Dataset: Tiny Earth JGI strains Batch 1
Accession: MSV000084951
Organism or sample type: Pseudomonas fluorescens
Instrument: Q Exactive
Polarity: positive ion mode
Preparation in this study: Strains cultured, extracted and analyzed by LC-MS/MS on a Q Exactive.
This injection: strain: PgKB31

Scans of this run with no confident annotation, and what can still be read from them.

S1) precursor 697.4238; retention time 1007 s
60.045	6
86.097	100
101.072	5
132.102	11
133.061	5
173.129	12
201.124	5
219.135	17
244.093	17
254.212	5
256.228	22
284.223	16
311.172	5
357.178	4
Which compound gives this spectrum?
By mass alone: 173.129 C8H17N2O2+, 132.102 C6H14NO2+, 101.072 C4H9N2O+, 86.097 C5H12N+. Possible markers: 86.097 (leucine or isoleucine immonium).

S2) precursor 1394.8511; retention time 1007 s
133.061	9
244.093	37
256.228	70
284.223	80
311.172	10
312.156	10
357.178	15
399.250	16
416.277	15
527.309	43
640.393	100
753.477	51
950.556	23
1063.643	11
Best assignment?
The ion is C66H116N13O19+. Class: Peptidomimetics. (p = 0.97).
Assigned peaks: m/z 133.061 C4H9N2O3+; m/z 244.093 C9H14N3O5+; m/z 256.228 C15H30NO2+; m/z 284.223 C16H30NO3+; m/z 312.156 C14H22N3O5+; m/z 399.250 C20H35N2O6+; m/z 416.277 C20H38N3O6+

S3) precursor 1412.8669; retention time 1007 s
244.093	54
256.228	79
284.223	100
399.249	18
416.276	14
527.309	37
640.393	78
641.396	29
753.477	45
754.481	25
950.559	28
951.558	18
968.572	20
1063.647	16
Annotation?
Best ion formula, uncertain: C66H118N13O20+. This ion alone may not settle the call. (p = 0.80).
Assigned peaks: m/z 244.093 C9H14N3O5+; m/z 256.228 C15H30NO2+; m/z 284.223 C16H30NO3+; m/z 399.249 C18H33N5O5+•; m/z 416.276 C20H38N3O6+

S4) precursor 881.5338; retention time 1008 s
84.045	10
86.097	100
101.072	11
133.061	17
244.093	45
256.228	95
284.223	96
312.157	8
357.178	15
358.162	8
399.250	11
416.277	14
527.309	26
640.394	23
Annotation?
By mass alone: 101.072 C4H9N2O+, 86.097 C5H12N+. Possible markers: 86.097 (leucine or isoleucine immonium).

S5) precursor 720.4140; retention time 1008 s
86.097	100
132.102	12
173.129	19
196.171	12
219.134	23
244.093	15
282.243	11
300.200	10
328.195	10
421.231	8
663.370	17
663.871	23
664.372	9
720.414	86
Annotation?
By mass alone: 173.129 C8H17N2O2+, 132.102 C6H14NO2+, 86.097 C5H12N+. Possible markers: 86.097 (leucine or isoleucine immonium).

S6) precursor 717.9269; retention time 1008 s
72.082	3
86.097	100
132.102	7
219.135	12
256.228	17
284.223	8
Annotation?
By mass alone: 132.102 C6H14NO2+, 86.097 C5H12N+. Possible markers: 86.097 (leucine or isoleucine immonium).

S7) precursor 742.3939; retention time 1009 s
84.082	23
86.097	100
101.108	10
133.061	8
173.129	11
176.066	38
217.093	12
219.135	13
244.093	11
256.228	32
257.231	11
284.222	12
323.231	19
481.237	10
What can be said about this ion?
By mass alone: 173.129 C8H17N2O2+, 101.108 C5H13N2+, 86.097 C5H12N+, 84.082 C5H10N+. Possible markers: 86.097 (leucine or isoleucine immonium), 84.082 (lysine or pipecolate immonium).

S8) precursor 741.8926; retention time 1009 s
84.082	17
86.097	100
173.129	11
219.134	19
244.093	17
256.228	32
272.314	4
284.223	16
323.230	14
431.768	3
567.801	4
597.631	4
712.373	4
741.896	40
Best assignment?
By mass alone: 173.129 C8H17N2O2+, 86.097 C5H12N+, 84.082 C5H10N+. Possible markers: 86.097 (leucine or isoleucine immonium), 84.082 (lysine or pipecolate immonium).

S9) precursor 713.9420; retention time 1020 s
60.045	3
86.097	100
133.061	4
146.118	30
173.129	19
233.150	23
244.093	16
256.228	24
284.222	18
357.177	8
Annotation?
By mass alone: 173.129 C8H17N2O2+, 146.118 C7H16NO2+, 86.097 C5H12N+. Possible markers: 86.097 (leucine or isoleucine immonium).

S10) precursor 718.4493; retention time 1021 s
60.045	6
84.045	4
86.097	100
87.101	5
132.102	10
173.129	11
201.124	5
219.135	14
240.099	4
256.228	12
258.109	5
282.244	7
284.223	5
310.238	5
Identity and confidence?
By mass alone: 173.129 C8H17N2O2+, 132.102 C6H14NO2+, 86.097 C5H12N+. Possible markers: 86.097 (leucine or isoleucine immonium).

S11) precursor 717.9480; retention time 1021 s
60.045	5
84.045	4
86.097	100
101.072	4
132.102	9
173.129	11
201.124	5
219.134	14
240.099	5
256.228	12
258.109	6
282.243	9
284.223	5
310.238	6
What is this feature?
By mass alone: 173.129 C8H17N2O2+, 132.102 C6H14NO2+, 86.097 C5H12N+. Possible markers: 86.097 (leucine or isoleucine immonium).

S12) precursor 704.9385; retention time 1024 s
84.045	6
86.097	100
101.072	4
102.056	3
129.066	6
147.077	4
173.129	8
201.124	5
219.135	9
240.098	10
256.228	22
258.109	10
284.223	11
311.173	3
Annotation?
By mass alone: 173.129 C8H17N2O2+, 129.066 C5H9N2O2+, 86.097 C5H12N+, 84.045 C4H6NO+. Possible markers: 86.097 (leucine or isoleucine immonium).

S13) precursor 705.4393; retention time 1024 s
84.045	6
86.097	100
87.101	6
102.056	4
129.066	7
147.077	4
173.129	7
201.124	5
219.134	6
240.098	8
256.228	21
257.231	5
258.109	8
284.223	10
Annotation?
By mass alone: 173.129 C8H17N2O2+, 129.066 C5H9N2O2+, 86.097 C5H12N+. Possible markers: 86.097 (leucine or isoleucine immonium).

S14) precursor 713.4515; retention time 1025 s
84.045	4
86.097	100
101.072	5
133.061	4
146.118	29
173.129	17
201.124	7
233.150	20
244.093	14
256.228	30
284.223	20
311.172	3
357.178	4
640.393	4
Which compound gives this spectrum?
By mass alone: 173.129 C8H17N2O2+, 146.118 C7H16NO2+, 86.097 C5H12N+. Possible markers: 86.097 (leucine or isoleucine immonium).

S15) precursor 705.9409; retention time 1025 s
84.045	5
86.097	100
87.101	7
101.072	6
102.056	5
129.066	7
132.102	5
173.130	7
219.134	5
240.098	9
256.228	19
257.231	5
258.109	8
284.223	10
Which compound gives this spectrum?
By mass alone: 173.130 C8H17N2O2+, 132.102 C6H14NO2+, 129.066 C5H9N2O2+, 102.056 C4H8NO2+, 101.072 C4H9N2O+, 86.097 C5H12N+, 84.045 C4H6NO+. Possible markers: 86.097 (leucine or isoleucine immonium).
